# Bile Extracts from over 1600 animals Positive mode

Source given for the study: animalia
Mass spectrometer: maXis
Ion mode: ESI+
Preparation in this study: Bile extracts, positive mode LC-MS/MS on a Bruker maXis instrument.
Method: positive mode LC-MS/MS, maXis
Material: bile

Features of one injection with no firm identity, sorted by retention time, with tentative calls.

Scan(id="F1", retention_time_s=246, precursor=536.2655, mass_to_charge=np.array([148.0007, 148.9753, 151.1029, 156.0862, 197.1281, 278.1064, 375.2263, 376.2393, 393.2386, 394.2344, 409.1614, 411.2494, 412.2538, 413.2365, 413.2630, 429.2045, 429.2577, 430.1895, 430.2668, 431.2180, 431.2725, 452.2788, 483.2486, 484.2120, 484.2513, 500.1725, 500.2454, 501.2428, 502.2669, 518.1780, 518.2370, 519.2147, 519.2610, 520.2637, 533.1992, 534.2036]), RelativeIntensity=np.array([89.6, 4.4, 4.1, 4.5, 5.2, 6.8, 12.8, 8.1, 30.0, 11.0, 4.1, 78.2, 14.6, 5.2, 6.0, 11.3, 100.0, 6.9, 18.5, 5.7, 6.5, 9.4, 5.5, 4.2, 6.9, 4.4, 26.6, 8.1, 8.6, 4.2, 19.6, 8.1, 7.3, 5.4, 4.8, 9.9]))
Likely formula C26H43NO7S ([M+Na]+, ion C26H43NNaO7S+). Likely class: Steroids and steroid derivatives. Confidence 0.93.
Fragment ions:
148.0007 C5H3NNaO3+
278.1064 C11H20NO5S+
409.1614 C19H30NaO6S+ (loss of C7H13NO)
413.2630 C24H38NaO4+ (loss of C2H5NO3S)
429.2577 C24H38NaO5+ (loss of C2H5NO2S)
Candidates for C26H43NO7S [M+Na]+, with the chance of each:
26% 7-oxo-taurodeoxycholate, CC(CCC(=O)NCCS(=O)(=O)O)C1CCC2C3C(=O)CC4CC(O)CCC4(C)C3CC(O)C12C
74% something else

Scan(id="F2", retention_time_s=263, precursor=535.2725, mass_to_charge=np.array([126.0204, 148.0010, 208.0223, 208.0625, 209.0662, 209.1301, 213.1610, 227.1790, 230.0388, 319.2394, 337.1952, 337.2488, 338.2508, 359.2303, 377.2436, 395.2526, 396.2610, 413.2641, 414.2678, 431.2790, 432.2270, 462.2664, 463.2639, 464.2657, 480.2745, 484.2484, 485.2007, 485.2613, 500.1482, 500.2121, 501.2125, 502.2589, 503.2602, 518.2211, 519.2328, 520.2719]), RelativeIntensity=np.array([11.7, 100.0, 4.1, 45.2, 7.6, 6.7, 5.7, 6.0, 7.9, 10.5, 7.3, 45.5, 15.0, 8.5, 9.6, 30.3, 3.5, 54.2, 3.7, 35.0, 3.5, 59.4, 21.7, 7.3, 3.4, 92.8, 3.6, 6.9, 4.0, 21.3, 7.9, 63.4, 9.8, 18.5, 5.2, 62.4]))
Best ion formula, uncertain: C27H44NaO7S+. This ion alone may not settle the call. Confidence 0.72.
Fragment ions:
227.1790 C17H23+
395.2526 C24H36NaO3+ (loss of C3H8O4S)
519.2328 C26H40NaO7S+ (loss of CH4)

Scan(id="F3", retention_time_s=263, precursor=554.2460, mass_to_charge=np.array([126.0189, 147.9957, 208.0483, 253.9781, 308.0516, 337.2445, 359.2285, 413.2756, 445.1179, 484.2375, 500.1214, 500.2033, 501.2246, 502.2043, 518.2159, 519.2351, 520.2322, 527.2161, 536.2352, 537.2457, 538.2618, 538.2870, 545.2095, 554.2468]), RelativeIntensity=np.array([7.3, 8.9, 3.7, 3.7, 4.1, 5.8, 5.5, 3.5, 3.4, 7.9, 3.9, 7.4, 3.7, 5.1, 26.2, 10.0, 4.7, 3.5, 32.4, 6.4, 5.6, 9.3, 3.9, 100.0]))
Best ion formula, uncertain: C29H36N3O8+. This scan alone may not settle the call.

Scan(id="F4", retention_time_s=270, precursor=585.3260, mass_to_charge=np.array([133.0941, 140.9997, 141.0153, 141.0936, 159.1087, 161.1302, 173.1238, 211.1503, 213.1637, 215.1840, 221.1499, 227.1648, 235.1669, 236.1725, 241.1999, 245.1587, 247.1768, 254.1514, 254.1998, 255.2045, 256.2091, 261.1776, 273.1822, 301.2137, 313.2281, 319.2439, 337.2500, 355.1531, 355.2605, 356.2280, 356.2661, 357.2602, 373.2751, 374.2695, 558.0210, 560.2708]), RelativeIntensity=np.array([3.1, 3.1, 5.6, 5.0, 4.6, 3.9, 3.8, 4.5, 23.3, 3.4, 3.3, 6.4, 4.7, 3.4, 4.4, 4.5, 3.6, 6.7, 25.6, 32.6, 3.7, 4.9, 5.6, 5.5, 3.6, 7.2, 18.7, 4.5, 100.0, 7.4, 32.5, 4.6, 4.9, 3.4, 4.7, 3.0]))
Likely Cholic acid glucuronide, CC(CCC(=O)O)C1CCC2C3C(O)CC4CC(OC5OC(C(=O)O)C(O)C(O)C5O)CCC4(C)C3CC(O)C12C or a close isomer (C30H48O11, [M+H]+). Likely class: Steroids and steroid derivatives. Confidence 0.88.
Fragment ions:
213.1637 C16H21+
227.1648 C13H23O3+
235.1669 C15H23O2+
273.1822 C18H25O2+
301.2137 C20H29O2+
319.2439 C24H31+
355.2605 C24H35O2+
373.2751 C24H37O3+

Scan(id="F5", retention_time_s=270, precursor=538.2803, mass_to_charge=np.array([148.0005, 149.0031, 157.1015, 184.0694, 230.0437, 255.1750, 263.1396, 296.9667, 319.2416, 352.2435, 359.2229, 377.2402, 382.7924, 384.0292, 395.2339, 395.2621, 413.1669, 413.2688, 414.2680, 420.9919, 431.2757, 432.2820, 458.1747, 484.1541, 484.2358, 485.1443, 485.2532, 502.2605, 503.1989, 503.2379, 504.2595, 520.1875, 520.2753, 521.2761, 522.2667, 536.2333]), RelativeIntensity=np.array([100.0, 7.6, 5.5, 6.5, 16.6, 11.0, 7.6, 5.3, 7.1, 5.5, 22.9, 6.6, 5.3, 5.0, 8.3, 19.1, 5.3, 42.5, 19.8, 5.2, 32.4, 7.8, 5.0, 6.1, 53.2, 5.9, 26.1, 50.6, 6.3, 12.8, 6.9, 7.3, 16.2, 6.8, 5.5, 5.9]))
Likely CC(CCC(=O)NCCS(=O)(=O)O)C1C(O)CC2C3C(O)CC4CC(O)CCC4(C)C3CCC21C or a close isomer (C26H45NO7S, [M+Na]+). Likely class: Steroids and steroid derivatives. Confidence 0.74.
Fragment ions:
148.0005 C5H3NNaO3+
157.1015 C12H13+
352.2435 C18H35NNaO4+ (loss of C8H10O3S)
Candidates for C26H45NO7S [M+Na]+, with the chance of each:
26% CC(CCC(=O)NCCS(=O)(=O)O)C1C(O)CC2C3C(O)CC4CC(O)CCC4(C)C3CCC21C
8% Taurocholic acid, CC(CCC(=O)NCCS(=O)(=O)O)C1CCC2C3C(O)CC4CC(O)CCC4(C)C3CC(O)C12C
6% CC(CCC(=O)NCCS(=O)(=O)O)C1CCC2C3CC(O)C4CC(O)CCC4(C)C3CC(O)C12C
60% something else

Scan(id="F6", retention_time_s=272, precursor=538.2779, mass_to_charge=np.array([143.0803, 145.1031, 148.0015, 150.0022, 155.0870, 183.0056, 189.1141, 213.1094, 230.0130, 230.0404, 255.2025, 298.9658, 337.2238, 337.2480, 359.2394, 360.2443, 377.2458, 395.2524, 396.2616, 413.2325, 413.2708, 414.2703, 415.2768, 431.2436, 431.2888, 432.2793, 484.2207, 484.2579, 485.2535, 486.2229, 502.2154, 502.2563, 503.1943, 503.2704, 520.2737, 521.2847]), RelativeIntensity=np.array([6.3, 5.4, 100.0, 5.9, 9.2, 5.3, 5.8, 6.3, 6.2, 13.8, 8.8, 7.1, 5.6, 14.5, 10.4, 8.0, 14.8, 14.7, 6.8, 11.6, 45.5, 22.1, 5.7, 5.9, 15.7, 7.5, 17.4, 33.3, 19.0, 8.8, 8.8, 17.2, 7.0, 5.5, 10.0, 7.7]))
Likely Taurocholic acid, CC(CCC(=O)NCCS(=O)(=O)O)C1CCC2C3C(O)CC4CC(O)CCC4(C)C3CC(O)C12C or a close isomer (C26H45NO7S, [M+Na]+). Likely class: Steroids and steroid derivatives. Confidence 0.83.
Fragment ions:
145.1031 C8H17S+
155.0870 C7H16NaS+
213.1094 C9H18NaO4+
230.0130 C8H8NO5S+
337.2480 C22H34NaO+
414.2703 C22H40NO4S+ (loss of C4H5NaO3)
432.2793 C22H42NO5S+ (loss of C4H3NaO2)
520.2737 C26H43NNaO6S+ (loss of H2O)
Candidates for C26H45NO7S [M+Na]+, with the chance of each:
20% Taurocholic acid, CC(CCC(=O)NCCS(=O)(=O)O)C1CCC2C3C(O)CC4CC(O)CCC4(C)C3CC(O)C12C
9% CC(CCC(=O)NCCS(=O)(=O)O)C1C(O)CC2C3C(O)CC4CC(O)CCC4(C)C3CCC21C
4% CC(CCC(=O)NCCS(=O)(=O)O)C1CCC2C3C(O)CC4CC(O)CCC4(C)C3C(O)CC12C
67% something else

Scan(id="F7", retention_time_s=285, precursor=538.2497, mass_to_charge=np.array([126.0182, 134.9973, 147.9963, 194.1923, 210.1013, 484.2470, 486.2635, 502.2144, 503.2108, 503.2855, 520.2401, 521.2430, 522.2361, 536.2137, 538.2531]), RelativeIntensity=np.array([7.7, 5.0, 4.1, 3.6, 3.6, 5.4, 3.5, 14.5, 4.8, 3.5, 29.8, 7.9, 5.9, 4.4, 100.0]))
Losses from the precursor: H2O to 520.2401, H2O + NH3 to 503.2108. No confident formula. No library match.

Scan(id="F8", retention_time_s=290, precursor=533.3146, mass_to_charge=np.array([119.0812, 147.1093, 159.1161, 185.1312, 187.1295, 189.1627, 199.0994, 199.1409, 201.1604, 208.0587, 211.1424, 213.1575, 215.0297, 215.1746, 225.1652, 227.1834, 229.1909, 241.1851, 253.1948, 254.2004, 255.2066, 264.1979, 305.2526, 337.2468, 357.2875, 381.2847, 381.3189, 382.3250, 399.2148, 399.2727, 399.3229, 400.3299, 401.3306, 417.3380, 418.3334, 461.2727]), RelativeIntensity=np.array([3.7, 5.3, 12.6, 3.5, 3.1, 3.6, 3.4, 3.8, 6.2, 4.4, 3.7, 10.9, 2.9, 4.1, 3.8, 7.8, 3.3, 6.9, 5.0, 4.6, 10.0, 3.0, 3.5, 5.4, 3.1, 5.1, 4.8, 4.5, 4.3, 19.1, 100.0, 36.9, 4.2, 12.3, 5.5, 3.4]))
Ion formula C27H49O8S+; adduct and structure open. Much of the strong signal is not assigned to this ion.

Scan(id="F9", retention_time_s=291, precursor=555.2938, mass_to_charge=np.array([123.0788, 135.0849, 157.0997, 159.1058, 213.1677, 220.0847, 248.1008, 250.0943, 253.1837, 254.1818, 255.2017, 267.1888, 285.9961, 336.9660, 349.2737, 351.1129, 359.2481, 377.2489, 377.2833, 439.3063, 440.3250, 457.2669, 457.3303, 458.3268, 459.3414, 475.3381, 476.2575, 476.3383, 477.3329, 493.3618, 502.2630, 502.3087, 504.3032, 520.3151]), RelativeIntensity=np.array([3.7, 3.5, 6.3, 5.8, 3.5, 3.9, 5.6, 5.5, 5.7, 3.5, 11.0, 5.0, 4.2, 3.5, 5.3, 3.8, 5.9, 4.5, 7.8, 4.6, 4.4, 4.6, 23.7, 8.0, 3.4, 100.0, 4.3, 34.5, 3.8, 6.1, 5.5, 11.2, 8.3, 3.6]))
Likely formula C27H48O8S ([M+Na]+, ion C27H48NaO8S+). Likely class: Steroids and steroid derivatives. Confidence 0.80.
Fragment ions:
457.3303 C27H46NaO4+ (loss of H2O4S)
475.3381 C27H48NaO5+ (loss of SO3)

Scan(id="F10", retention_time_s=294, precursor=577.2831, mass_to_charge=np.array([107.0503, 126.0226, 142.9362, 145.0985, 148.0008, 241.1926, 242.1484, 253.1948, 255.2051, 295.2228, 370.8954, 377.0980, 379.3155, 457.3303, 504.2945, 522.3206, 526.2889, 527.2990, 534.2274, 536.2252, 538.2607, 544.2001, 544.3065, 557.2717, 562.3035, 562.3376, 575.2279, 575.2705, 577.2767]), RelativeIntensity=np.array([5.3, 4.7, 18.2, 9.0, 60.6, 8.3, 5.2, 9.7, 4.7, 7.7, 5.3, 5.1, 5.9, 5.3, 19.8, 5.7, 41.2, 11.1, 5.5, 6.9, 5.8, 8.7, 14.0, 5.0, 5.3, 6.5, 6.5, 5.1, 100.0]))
Best ion formula, uncertain: C29H46NaO8S+. This ion alone may not settle the call. Confidence 0.60.
Fragment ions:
107.0503 C7H7O+
295.2228 C16H32NaO3+
457.3303 C27H46NaO4+ (loss of C2O4S)
527.2990 C29H44NaO7+ (loss of H2OS)

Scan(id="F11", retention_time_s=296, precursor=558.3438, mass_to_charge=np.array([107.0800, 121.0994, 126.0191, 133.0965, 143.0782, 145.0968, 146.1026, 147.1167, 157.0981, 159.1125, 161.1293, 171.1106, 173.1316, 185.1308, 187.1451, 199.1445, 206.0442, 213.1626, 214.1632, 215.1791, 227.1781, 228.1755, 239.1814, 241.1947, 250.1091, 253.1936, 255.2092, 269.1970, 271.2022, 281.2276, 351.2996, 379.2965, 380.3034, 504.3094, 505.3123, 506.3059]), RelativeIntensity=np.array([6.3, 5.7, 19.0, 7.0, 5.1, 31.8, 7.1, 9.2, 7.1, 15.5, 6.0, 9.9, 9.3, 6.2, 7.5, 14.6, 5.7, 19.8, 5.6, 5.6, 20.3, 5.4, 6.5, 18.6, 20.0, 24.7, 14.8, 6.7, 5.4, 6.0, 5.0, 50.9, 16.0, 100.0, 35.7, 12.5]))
Tentatively CC(CCCC(C)C1CCC2C3C(O)CC4CC(O)CCC4(C)C3CC(O)C12C)C(=O)NCCS(=O)(=O)O or a related isomer (C29H51NO7S, [M+H]+). Likely class: Steroids and steroid derivatives. Confidence 0.51.
Fragment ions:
121.0994 C9H13+
126.0191 C5H4NO3+
147.1167 C11H15+
173.1316 C13H17+
185.1308 C14H17+
206.0442 C10H8NO4+
213.1626 C16H21+
215.1791 C16H23+
227.1781 C17H23+
239.1814 C15H27S+
241.1947 C18H25+
253.1936 C19H25+
255.2092 C19H27+
379.2965 C27H39O+ (loss of C2H13NO6S)
380.3034 C19H42NO6+ (loss of C10H10OS)
Candidates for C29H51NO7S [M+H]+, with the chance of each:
27% CC(CCCC(C)C1CCC2C3C(O)CC4CC(O)CCC4(C)C3CC(O)C12C)C(=O)NCCS(=O)(=O)O
6% CC(CCCC(C)C1C(O)CC2C3C(O)CC4CC(O)CCC4(C)C3CCC21C)C(=O)NCCS(=O)(=O)O (in silico)
5% CC(CCCC(C)C1CCC2C3C(O)CC4CC(O)CC(O)C4(C)C3CCC12C)C(=O)NCCS(=O)(=O)O
62% something else

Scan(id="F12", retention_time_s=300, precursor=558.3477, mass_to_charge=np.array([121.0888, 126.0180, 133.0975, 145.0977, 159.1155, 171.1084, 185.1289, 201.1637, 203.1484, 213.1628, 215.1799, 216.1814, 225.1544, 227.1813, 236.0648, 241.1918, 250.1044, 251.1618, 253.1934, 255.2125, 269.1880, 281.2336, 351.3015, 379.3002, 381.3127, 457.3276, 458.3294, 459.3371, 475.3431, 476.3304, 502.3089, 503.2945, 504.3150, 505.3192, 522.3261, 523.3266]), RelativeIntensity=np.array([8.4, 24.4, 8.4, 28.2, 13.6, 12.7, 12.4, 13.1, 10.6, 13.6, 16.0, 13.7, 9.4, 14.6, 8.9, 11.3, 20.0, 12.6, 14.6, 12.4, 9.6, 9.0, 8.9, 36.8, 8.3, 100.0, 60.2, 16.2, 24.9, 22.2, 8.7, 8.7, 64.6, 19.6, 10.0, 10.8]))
Tentatively CC(CCCC(C)C1CCC2C3C(O)CC4CC(O)CCC4(C)C3CC(O)C12C)C(=O)NCCS(=O)(=O)O or a related isomer (C29H51NO7S, [M+H]+). Likely class: Steroids and steroid derivatives. This scan alone may not settle the call. Confidence 0.51.
Fragment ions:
126.0180 C5H4NO3+
159.1155 C12H15+
201.1637 C15H21+
213.1628 C16H21+
215.1799 C16H23+
227.1813 C14H27S+
251.1618 C15H23O3+
253.1934 C19H25+
269.1880 C19H25O+
351.3015 C26H39+
381.3127 C27H41O+ (loss of C2H11NO6S)
457.3276 C29H45O4+ (loss of H7NO3S)
504.3150 C29H46NO4S+ (loss of 3 H2O)
522.3261 C29H48NO5S+ (loss of 2 H2O)
Candidates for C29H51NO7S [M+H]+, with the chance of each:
6% CC(CCC(O)C(C)C1CCC2C3CCC4CC(O)CCC4(C)C3CC(O)C12C)C(=O)NCCS(=O)(=O)O (in silico)
4% CC(CCC(O)C(C)C1CCC2C3C(O)CC4CC(O)CCC4(C)C3CCC12C)C(=O)NCCS(=O)(=O)O (in silico)
3% CC(CCCC(C)C1CCC2C3C(O)CC4CC(O)CCC4(C)C3CC(O)C12C)C(=O)NCCS(=O)(=O)O
87% something else

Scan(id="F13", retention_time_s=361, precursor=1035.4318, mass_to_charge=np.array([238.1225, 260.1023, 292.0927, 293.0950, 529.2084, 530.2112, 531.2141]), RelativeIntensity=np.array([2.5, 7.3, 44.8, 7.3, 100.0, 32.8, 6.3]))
Ion formula C64H60N4NaO8+; adduct and structure open. Much of the strong signal is not assigned to this ion.

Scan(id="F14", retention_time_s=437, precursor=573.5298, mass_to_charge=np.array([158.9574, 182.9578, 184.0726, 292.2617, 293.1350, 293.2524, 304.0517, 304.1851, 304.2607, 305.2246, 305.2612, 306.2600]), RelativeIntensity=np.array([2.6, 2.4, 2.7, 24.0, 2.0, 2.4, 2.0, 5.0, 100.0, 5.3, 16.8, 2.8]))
Likely formula C35H70N2O2 ([M+Na]+, ion C35H70N2NaO2+). This ion alone may not settle the call. Confidence 0.83.

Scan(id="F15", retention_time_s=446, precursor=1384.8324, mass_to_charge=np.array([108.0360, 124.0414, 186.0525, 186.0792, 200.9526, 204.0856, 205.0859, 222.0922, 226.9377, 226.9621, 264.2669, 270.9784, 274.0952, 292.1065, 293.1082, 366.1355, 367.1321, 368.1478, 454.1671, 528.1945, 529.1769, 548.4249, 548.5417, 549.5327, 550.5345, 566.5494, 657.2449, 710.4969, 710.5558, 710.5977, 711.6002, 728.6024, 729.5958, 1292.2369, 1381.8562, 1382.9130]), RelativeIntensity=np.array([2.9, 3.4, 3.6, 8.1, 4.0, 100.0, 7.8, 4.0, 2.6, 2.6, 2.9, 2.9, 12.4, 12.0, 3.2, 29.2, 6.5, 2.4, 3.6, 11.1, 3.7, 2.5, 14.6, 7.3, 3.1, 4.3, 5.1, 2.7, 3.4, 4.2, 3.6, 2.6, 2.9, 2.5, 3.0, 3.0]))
Tentatively GM2 d18:1/18:0, CCCCCCCCCCCCCC=CC(O)C(COC1OC(CO)C(OC2OC(CO)C(OC3OC(CO)C(O)C(O)C3NC(C)=O)C(OC3(C(=O)O)CC(O)C(NC(C)=O)C(C(O)C(O)CO)O3)C2O)C(O)C1O)NC(=O)CCCCCCCCCCCCCCCCC or a related isomer (C67H121N3O26, [M+H]+). Likely class: Sphingolipids. Confidence 0.50.
Fragment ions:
200.9526 C2HO11+
204.0856 C8H14NO5+
205.0859 C12H13O3+
274.0952 C17H12N3O+
292.1065 C17H14N3O2+
Candidates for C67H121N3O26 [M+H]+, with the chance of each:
29% GM2 d18:0/18:1, CCCCCCC=CCCCCCCCCCC(=O)NC(COC1OC(CO)C(OC2OC(CO)C(OC3OC(CO)C(O)C(O)C3NC(C)=O)C(OC3(C(=O)O)CC(O)C(NC(C)=O)C(C(O)C(O)CO)O3)C2O)C(O)C1O)C(O)CCCCCCCCCCCCCCC
23% GM2 d18:1/18:0, CCCCCCCCCCCCCC=CC(O)C(COC1OC(CO)C(OC2OC(CO)C(OC3OC(CO)C(O)C(O)C3NC(C)=O)C(OC3(C(=O)O)CC(O)C(NC(C)=O)C(C(O)C(O)CO)O3)C2O)C(O)C1O)NC(=O)CCCCCCCCCCCCCCCCC
7% GM2 d20:0/16:1, CCCCCCC=CCCCCCCCC(=O)NC(COC1OC(CO)C(OC2OC(CO)C(OC3OC(CO)C(O)C(O)C3NC(C)=O)C(OC3(C(=O)O)CC(O)C(NC(C)=O)C(C(O)C(O)CO)O3)C2O)C(O)C1O)C(O)CCCCCCCCCCCCCCCCC
41% something else

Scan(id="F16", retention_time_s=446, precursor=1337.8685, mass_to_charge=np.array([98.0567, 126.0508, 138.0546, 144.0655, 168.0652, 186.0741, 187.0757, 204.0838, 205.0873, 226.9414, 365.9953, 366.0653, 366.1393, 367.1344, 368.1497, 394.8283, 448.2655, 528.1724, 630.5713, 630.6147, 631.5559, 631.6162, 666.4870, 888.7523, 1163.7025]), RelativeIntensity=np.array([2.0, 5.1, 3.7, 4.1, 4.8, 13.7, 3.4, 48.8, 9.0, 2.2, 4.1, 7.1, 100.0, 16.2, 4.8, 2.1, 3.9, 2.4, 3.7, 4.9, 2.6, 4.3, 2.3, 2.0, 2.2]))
Best ion formula, uncertain: C68H125N2O23+. Confidence 0.70.
Fragment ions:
144.0655 C6H10NO3+
168.0652 C8H10NO3+
186.0741 C8H12NO4+
365.9953 C10H8NO14+
366.0653 C12H16NO12+
366.1393 C14H24NO10+
368.1497 C21H22NO5+
